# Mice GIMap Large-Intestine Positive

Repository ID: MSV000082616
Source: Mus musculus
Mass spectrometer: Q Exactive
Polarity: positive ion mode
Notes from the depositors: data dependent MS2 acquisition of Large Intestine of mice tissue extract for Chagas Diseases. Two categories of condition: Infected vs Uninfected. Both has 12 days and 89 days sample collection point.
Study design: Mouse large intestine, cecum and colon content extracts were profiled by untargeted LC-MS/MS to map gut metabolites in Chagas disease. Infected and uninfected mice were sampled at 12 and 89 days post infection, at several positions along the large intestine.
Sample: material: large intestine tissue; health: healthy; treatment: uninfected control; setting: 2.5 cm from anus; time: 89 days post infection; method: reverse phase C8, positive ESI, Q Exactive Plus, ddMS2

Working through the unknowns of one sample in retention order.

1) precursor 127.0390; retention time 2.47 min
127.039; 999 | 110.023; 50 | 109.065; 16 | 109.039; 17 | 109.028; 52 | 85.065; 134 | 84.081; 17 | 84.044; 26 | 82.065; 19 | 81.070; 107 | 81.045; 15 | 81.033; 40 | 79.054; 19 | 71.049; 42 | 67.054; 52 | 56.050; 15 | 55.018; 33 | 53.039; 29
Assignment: Neutral losses: H2O to 109.028, CH2O2 to 81.033, C2H2O3 to 53.039. Fragments with one fitting formula: 109.028 C6H5O2+, 81.045 C4H5N2+, 81.033 C5H5O+, 79.054 C6H7+, 71.049 C4H7O+, 67.054 C5H7+, 55.018 C3H3O+, 53.039 C4H5+.

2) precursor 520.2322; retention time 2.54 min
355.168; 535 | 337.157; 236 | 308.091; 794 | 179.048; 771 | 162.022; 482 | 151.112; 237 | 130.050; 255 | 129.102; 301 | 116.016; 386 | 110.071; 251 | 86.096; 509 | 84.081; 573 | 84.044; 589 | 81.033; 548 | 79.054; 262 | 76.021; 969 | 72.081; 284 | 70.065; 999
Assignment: Best ion formula, uncertain: C22H38N3O9S+. Estimated probability 0.58.
Assigned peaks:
  70.065 C4H8N+
  72.081 C4H10N+
  76.021 C2H6NS+
  79.054 C6H7+
  81.033 C5H5O+
  84.044 C4H6NO+
  84.081 C5H10N+
  86.096 C5H12N+
  110.071 C5H8N3+
  116.016 C4H6NOS+
  129.102 C6H13N2O+
  130.050 C5H8NO3+
  151.112 C10H15O+
  162.022 C5H8NO3S+
  308.091 C10H18N3O6S+
  337.157 C17H25N2O3S+
  355.168 C17H27N2O4S+
Chance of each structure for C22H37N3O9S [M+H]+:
  CCCCCC(O)C(O)C=CC(CC=O)SCC(NC(=O)CCC(N)C(=O)O)C(=O)NCC(=O)O (in silico) 8%
  CCCCCC(O)C=CC(O)C(CC=O)SCC(NC(=O)CCC(N)C(=O)O)C(=O)NCC(=O)O (in silico) 3%
  none of these 89%

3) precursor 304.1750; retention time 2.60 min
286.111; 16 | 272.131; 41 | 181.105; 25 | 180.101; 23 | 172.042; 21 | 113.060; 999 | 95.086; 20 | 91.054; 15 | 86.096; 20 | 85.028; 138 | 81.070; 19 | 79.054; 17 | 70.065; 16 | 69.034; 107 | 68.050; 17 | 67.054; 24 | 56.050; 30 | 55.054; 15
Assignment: Likely formula C14H22O6 ([M+NH4]+, ion C14H26NO6+). Estimated probability 0.77.
Assigned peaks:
  69.034 C4H5O+
  85.028 C4H5O2+
  113.060 C6H9O2+
Chance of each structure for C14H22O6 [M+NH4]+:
  C=C(C)C(=O)OCCOCCOCCOC(=O)C(=C)C 46%
  C=C(COCCOCC(=C)C(=O)OCC)C(=O)OCC 4%
  none of these 50%

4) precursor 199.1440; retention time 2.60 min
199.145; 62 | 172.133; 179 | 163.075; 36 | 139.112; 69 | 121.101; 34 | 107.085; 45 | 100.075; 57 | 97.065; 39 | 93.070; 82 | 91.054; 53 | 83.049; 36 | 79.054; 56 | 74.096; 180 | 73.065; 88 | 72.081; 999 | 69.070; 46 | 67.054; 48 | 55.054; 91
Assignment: Best ion formula, uncertain: C10H19N2O2+. Estimated probability 0.65.
Assigned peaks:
  55.054 C4H7+
  67.054 C5H7+
  69.070 C5H9+
  72.081 C4H10N+
  73.065 C4H9O+
  74.096 C4H12N+
  79.054 C6H7+
  91.054 C7H7+
  93.070 C7H9+
  100.075 C5H10NO+
  107.085 C8H11+
  139.112 C9H15O+
  172.133 C9H18NO2+
  199.145 C10H19N2O2+ precursor

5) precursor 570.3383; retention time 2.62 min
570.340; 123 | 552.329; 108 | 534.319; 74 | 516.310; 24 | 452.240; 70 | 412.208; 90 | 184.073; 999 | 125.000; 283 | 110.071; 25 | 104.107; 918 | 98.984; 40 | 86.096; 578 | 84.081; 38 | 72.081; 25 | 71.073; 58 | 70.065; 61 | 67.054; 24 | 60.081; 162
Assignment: A weak lead: LPC 18:1;O3, C26H52NO10P, [M+H]+. This scan alone may not settle the call. Estimated probability 0.87.
Assigned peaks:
  60.081 C3H10N+
  70.065 C4H8N+
  86.096 C5H12N+
  104.107 C5H14NO+
  125.000 C2H6O4P+
  184.073 C5H15NO4P+
  412.208 C17H35NO8P+
  452.240 C20H39NO8P+
  534.319 C26H49NO8P+
  552.329 C26H51NO9P+
  570.340 C26H53NO10P+ precursor

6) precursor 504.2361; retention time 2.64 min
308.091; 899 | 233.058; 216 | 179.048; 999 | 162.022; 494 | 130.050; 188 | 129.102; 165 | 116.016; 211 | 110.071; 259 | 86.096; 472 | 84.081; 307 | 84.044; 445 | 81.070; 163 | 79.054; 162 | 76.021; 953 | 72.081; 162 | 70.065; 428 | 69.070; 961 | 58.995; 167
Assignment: Likely formula C22H37N3O8S ([M+H]+, ion C22H38N3O8S+). Class: Carboxylic acids and derivatives. Estimated probability 0.74.
Assigned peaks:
  58.995 C2H3S+
  69.070 C5H9+
  70.065 C4H8N+
  72.081 C4H10N+
  76.021 C2H6NS+
  79.054 C6H7+
  81.070 C6H9+
  84.044 C4H6NO+
  84.081 C5H10N+
  86.096 C5H12N+
  110.071 C5H8N3+
  116.016 C4H6NOS+
  129.102 C6H13N2O+
  130.050 C5H8NO3+
  162.022 C5H8NO3S+
  233.058 C8H13N2O4S+
  308.091 C10H18N3O6S+

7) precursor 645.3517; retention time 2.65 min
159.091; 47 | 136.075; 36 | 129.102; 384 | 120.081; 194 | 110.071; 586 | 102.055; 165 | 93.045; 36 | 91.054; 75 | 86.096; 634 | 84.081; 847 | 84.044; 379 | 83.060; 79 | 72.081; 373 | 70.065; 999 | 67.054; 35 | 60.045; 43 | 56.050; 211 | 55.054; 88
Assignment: Best ion formula, uncertain: C30H53N4O9S+. This ion alone may not settle the call. Estimated probability 0.81.
Assigned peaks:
  55.054 C4H7+
  56.050 C3H6N+
  60.045 C2H6NO+
  70.065 C4H8N+
  72.081 C4H10N+
  83.060 C4H7N2+
  84.044 C4H6NO+
  84.081 C5H10N+
  86.096 C5H12N+
  91.054 C7H7+
  102.055 C4H8NO2+
  110.071 C5H8N3+
  120.081 C8H10N+
  129.102 C6H13N2O+
  159.091 C10H11N2+

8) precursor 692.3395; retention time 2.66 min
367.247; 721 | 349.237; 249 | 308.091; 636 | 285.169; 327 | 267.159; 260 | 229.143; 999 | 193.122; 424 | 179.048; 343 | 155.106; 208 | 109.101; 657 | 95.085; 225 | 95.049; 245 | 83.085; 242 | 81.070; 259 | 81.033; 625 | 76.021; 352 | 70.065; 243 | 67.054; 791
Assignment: Fragments with one fitting formula: 155.106 C9H15O2+, 109.101 C8H13+, 95.085 C7H11+, 95.049 C6H7O+, 83.085 C6H11+, 81.070 C6H9+, 81.033 C5H5O+, 70.065 C4H8N+, 67.054 C5H7+. Often a marker: 70.065 (proline immonium); isomers are possible. Ranked ion formulas (unconfirmed): C37H51NNaO10+ (95% of fragment height).

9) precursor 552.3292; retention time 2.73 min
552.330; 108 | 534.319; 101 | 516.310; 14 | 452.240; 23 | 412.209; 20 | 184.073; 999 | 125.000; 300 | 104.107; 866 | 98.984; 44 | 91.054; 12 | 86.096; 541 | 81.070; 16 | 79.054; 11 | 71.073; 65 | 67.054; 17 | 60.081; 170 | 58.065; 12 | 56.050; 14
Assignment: A weak lead: LPC 18:2;O2, C26H50NO9P, [M+H]+. Estimated probability 0.90.
Assigned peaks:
  60.081 C3H10N+
  86.096 C5H12N+
  98.984 H4O4P+
  104.107 C5H14NO+
  125.000 C2H6O4P+
  184.073 C5H15NO4P+
  534.319 C26H49NO8P+
  552.330 C26H51NO9P+ precursor

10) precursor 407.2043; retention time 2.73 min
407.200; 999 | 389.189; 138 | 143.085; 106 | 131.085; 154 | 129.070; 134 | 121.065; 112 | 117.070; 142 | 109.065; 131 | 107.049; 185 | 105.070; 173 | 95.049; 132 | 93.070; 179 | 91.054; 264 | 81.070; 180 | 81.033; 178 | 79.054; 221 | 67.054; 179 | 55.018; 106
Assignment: Fragments with one fitting formula: 143.085 C11H11+, 131.085 C10H11+, 129.070 C10H9+, 121.065 C8H9O+, 117.070 C9H9+, 109.065 C7H9O+, 107.049 C7H7O+, 105.070 C8H9+, 95.049 C6H7O+, 93.070 C7H9+, 91.054 C7H7+, 81.070 C6H9+, 81.033 C5H5O+, 79.054 C6H7+, 67.054 C5H7+, 55.018 C3H3O+. Often a marker: 91.054 (benzyl or tropylium); isomers are possible. Ranked ion formulas (unconfirmed): C22H31O7+ (95% of fragment height).

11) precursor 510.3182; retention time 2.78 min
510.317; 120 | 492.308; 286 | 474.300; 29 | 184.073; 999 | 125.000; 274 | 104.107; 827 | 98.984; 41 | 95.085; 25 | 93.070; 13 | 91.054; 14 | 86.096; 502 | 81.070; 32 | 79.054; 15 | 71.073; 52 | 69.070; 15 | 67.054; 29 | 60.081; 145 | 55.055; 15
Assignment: A weak lead: LPC 16:1;O, C24H48NO8P, [M+H]+. Estimated probability 0.96.
Assigned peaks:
  60.081 C3H10N+
  86.096 C5H12N+
  98.984 H4O4P+
  104.107 C5H14NO+
  125.000 C2H6O4P+
  184.073 C5H15NO4P+
  492.308 C24H47NO7P+
  510.317 C24H49NO8P+ precursor

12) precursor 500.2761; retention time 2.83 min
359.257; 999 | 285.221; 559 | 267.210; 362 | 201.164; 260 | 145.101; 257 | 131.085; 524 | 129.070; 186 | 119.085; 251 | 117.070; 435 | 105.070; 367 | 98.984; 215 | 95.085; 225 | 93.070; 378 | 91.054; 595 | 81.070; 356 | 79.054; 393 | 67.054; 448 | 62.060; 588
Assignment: Probably LPE 20:5, C25H42NO7P, as [M+H]+. Estimated probability 0.83.
Assigned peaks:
  62.060 C2H8NO+
  67.054 C5H7+
  79.054 C6H7+
  81.070 C6H9+
  91.054 C7H7+
  93.070 C7H9+
  95.085 C7H11+
  98.984 H4O4P+
  105.070 C8H9+
  117.070 C9H9+
  119.085 C9H11+
  129.070 C10H9+
  131.085 C10H11+
  145.101 C11H13+
  201.164 C15H21+
  267.210 C20H27+
  285.221 C20H29O+
  359.257 C23H35O3+

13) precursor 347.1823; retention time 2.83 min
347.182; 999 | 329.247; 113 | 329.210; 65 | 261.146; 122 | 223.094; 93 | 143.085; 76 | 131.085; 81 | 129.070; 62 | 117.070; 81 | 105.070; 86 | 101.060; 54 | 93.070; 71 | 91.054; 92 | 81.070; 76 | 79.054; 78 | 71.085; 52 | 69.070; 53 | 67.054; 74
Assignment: Best ion formula, uncertain: C18H28NaO5+. Estimated probability 0.69.
Assigned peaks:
  67.054 C5H7+
  69.070 C5H9+
  71.085 C5H11+
  79.054 C6H7+
  81.070 C6H9+
  91.054 C7H7+
  93.070 C7H9+
  101.060 C5H9O2+
  105.070 C8H9+
  117.070 C9H9+
  129.070 C10H9+
  131.085 C10H11+
  143.085 C11H11+
  223.094 C10H16NaO4+
  261.146 C14H22NaO3+
  347.182 C18H28NaO5+ precursor

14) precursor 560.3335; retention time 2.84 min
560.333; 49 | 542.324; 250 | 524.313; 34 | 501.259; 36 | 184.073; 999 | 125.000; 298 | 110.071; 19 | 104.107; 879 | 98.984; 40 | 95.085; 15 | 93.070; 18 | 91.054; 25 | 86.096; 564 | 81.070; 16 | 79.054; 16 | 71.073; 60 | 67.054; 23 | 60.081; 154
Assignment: Likely formula C28H50NO8P ([M+H]+, ion C28H51NO8P+). Class: Glycerophospholipids. Estimated probability 0.99.
Assigned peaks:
  60.081 C3H10N+
  86.096 C5H12N+
  98.984 H4O4P+
  104.107 C5H14NO+
  125.000 C2H6O4P+
  184.073 C5H15NO4P+
  542.324 C28H49NO7P+
  560.333 C28H51NO8P+ precursor

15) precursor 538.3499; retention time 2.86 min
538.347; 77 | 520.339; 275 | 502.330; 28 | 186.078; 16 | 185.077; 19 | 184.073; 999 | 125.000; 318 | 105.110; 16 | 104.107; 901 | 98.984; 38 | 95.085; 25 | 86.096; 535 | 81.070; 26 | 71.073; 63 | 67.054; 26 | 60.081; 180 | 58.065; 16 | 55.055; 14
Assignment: Probably LPC 18:1;O, C26H52NO8P, as [M+H]+. Estimated probability 0.90.
Assigned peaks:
  60.081 C3H10N+
  86.096 C5H12N+
  104.107 C5H14NO+
  125.000 C2H6O4P+
  184.073 C5H15NO4P+
  520.339 C26H51NO7P+
  538.347 C26H53NO8P+ precursor

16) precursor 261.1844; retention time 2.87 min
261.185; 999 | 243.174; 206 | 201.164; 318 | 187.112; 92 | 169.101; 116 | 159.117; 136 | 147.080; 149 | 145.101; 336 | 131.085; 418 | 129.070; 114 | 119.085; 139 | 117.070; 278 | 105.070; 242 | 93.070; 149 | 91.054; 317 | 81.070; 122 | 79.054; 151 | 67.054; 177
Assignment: A weak lead: FA 17:4;O, C17H26O3, [M+H-H2O]+. Estimated probability 0.53.
Assigned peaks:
  67.054 C5H7+
  79.054 C6H7+
  81.070 C6H9+
  91.054 C7H7+
  93.070 C7H9+
  105.070 C8H9+
  117.070 C9H9+
  119.085 C9H11+
  129.070 C10H9+
  131.085 C10H11+
  145.101 C11H13+
  147.080 C10H11O+
  159.117 C12H15+
  187.112 C13H15O+
  201.164 C15H21+
  243.174 C17H23O+
  261.185 C17H25O2+ precursor

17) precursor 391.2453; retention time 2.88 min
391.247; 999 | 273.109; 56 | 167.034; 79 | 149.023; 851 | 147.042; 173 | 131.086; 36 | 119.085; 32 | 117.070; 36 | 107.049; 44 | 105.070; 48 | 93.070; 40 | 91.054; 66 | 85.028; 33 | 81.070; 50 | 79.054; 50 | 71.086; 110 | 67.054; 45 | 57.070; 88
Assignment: Best ion formula, uncertain: C21H36NaO5+. Estimated probability 0.78.
Assigned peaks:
  57.070 C4H9+
  67.054 C5H7+
  71.086 C5H11+
  79.054 C6H7+
  81.070 C6H9+
  91.054 C7H7+
  93.070 C7H9+
  105.070 C8H9+
  107.049 C7H7O+
  117.070 C9H9+
  131.086 C10H11+
  147.042 C7H8NaO2+
  149.023 C8H5O3+
  167.034 C8H7O4+
  391.247 C21H36NaO5+ precursor

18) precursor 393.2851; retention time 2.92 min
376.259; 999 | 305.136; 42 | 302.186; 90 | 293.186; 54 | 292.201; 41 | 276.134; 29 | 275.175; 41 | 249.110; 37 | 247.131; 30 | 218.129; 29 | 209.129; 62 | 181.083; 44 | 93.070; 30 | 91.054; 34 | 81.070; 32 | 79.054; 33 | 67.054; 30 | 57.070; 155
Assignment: Tentatively CC(C)(C)C(=O)Nc1cc(NC(=O)C(C)(C)C)cc(NC(=O)C(C)(C)C)c1 (C21H33N3O3, [M+NH4]+). Class: Benzene and substituted derivatives. Estimated probability 0.55.
Assigned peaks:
  57.070 C4H9+
  209.129 C11H17N2O2+
  275.175 C16H23N2O2+
  292.201 C16H26N3O2+
  293.186 C16H25N2O3+
  376.259 C21H34N3O3+
Chance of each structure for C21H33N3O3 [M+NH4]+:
  CC(C)(C)C(=O)Nc1cc(NC(=O)C(C)(C)C)cc(NC(=O)C(C)(C)C)c1 55%
  none of these 45%

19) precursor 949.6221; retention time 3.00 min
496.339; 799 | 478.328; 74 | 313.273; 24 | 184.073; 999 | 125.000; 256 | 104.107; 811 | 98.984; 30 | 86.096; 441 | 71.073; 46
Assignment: Fragments with one fitting formula: 104.107 C5H14NO+, 86.096 C5H12N+. Often a marker: 104.107 (choline); isomers are possible.

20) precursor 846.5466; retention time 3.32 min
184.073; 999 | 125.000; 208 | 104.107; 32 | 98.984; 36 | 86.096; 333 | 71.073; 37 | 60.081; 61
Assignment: A weak lead: PC 36:4;O4, C44H80NO12P, [M+H]+. Estimated probability 0.51.
Assigned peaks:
  60.081 C3H10N+
  86.096 C5H12N+
  125.000 C2H6O4P+
  184.073 C5H15NO4P+

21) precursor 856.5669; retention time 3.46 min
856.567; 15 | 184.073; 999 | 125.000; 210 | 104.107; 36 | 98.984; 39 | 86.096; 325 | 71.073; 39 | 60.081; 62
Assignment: Fragments with one fitting formula: 86.096 C5H12N+, 60.081 C3H10N+.

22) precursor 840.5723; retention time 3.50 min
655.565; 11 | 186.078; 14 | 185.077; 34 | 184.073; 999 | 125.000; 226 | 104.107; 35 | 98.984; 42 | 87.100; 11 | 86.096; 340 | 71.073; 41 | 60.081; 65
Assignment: Best ion formula, uncertain: C44H84NNaO10P+. This ion alone may not settle the call. Estimated probability 0.59.
Assigned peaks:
  60.081 C3H10N+
  86.096 C5H12N+

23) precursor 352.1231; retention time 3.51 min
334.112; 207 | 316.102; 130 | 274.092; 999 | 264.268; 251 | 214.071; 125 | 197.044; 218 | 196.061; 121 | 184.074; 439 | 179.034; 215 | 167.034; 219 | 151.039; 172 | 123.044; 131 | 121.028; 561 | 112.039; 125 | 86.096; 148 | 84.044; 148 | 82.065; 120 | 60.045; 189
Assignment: Neutral losses: H2O to 334.112, 2 H2O to 316.102. Fragments with one fitting formula: 123.044 C7H7O2+, 112.039 C5H6NO2+, 86.096 C5H12N+, 84.044 C4H6NO+, 82.065 C5H8N+, 60.045 C2H6NO+.

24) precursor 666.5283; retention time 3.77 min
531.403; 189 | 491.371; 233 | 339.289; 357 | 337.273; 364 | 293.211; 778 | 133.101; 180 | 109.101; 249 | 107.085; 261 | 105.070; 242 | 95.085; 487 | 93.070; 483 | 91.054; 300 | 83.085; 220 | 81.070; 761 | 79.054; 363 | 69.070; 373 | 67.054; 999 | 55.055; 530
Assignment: Best ion formula, uncertain: C39H72NO7+. Estimated probability 0.71.
Assigned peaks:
  55.055 C4H7+
  67.054 C5H7+
  69.070 C5H9+
  79.054 C6H7+
  81.070 C6H9+
  83.085 C6H11+
  91.054 C7H7+
  93.070 C7H9+
  95.085 C7H11+
  105.070 C8H9+
  107.085 C8H11+
  109.101 C8H13+
  133.101 C10H13+
  293.211 C18H29O3+
  337.273 C21H37O3+
  339.289 C21H39O3+

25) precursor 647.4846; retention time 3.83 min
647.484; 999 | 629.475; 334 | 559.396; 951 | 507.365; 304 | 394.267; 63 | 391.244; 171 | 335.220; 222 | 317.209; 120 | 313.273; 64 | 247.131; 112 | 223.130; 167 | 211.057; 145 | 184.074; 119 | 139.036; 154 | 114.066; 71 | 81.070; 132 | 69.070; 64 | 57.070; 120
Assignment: Likely formula C37H68O7 ([M+Na]+, ion C37H68NaO7+). Estimated probability 0.74.
Assigned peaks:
  57.070 C4H9+
  69.070 C5H9+
  81.070 C6H9+
  139.036 C5H8NaO3+
  184.074 C9H12O4+•
  211.057 C8H12NaO5+
  223.130 C11H20NaO3+
  247.131 C13H20NaO3+
  313.273 C19H37O3+
  317.209 C18H30NaO3+
  335.220 C18H32NaO4+
  391.244 C21H36NaO5+
  507.365 C28H52NaO6+
  559.396 C32H56NaO6+
  629.475 C37H66NaO6+
  647.484 C37H68NaO7+ precursor
